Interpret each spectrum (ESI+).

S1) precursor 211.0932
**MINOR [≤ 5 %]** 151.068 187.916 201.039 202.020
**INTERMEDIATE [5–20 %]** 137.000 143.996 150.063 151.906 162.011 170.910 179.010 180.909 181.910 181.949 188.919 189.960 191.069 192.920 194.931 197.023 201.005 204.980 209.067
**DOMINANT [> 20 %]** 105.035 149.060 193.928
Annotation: Tentative composition C9H16NaO4+. This scan alone may not settle the call. tR 11.5 min.

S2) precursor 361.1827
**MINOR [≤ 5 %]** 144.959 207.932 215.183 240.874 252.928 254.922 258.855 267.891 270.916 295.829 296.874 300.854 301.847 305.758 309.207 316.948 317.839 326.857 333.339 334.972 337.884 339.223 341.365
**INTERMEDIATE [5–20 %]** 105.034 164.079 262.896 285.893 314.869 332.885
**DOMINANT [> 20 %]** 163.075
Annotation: Tentative composition C20H26NO5+. What was isolated is the M+1 isotope of that ion. (p = 0.78). tR 11.6 min.

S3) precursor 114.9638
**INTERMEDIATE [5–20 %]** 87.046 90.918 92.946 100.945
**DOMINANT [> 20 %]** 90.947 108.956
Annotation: Reads as inorganic or metal-containing ion. (p = 0.80). tR 11.6 min.

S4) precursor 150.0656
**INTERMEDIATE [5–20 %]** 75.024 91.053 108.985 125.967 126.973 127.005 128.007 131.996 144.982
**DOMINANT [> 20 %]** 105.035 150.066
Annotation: Composition C7H8N3O+; not identified further. This scan alone may not settle the call. tR 11.7 min.

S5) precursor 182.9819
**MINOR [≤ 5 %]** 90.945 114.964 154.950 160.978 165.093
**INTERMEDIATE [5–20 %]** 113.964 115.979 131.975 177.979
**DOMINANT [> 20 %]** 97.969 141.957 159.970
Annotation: Reads as inorganic or metal-containing ion. (p = 0.80). tR 11.7 min.

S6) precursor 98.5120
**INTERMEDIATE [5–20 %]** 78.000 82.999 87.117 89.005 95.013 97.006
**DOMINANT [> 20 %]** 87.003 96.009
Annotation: No confident formula. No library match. tR 11.8 min.

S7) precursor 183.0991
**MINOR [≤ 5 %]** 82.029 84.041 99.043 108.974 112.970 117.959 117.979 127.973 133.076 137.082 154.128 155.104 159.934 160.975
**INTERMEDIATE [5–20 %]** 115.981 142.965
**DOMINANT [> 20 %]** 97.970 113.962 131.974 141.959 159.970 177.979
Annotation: Reads as inorganic or metal-containing ion. (p = 0.80). tR 11.8 min.

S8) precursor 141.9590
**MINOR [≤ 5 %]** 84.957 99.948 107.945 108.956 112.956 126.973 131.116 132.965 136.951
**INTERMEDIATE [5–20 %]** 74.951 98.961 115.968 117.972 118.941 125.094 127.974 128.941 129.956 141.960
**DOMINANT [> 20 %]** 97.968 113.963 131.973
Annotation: Reads as inorganic or metal-containing ion. (p = 0.80). tR 11.9 min.

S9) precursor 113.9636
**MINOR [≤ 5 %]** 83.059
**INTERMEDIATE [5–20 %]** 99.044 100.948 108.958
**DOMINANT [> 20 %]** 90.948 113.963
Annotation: Reads as iron adduct ion (FeC2H4NO+). (p = 0.96). tR 11.9 min.

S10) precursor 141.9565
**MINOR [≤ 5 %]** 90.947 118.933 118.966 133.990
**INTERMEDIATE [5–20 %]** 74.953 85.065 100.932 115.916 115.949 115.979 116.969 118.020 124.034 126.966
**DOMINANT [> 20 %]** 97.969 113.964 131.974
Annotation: Reads as inorganic or metal-containing ion. (p = 0.80). tR 11.9 min.

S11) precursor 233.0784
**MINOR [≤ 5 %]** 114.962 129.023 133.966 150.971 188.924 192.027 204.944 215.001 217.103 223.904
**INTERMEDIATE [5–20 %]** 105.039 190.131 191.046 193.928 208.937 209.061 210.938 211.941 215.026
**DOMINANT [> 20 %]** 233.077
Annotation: Tentative composition C11H14NaO4+. This scan alone may not settle the call. tR 12.0 min.

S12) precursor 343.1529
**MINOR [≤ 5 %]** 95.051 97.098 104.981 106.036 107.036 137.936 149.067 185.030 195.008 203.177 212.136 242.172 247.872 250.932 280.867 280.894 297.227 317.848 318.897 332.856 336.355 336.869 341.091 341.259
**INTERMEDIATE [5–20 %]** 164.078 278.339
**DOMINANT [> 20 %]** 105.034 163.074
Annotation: Tentative composition C20H23O5+. This scan alone may not settle the call. Some main peaks are unassigned, so the spectrum may be mixed. tR 12.0 min.

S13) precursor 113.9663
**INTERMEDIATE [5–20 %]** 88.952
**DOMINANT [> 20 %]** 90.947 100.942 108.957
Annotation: Reads as inorganic or metal-containing ion. This scan alone may not settle the call. (p = 0.76). tR 12.1 min.

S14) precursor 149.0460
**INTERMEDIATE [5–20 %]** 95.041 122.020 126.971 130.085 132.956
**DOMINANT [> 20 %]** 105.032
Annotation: Tentative composition C6H5N4O+. This scan alone may not settle the call. (p = 0.55). tR 12.2 min.
Fragment ions: 105.032: C5H3N3+•

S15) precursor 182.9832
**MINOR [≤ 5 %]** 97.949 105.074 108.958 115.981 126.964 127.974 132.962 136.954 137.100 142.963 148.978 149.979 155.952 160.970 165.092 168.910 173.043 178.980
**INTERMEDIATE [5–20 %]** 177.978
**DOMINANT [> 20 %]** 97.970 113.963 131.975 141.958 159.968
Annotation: Reads as inorganic or metal-containing ion. (p = 0.80). tR 12.3 min.

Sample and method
Sample origin: Homo sapiens
Acquired on: maXis
Preparation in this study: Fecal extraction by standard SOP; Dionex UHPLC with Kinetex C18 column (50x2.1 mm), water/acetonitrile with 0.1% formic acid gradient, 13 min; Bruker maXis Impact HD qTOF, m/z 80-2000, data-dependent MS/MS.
Sample: material: feces
Study: Danone fermentation study
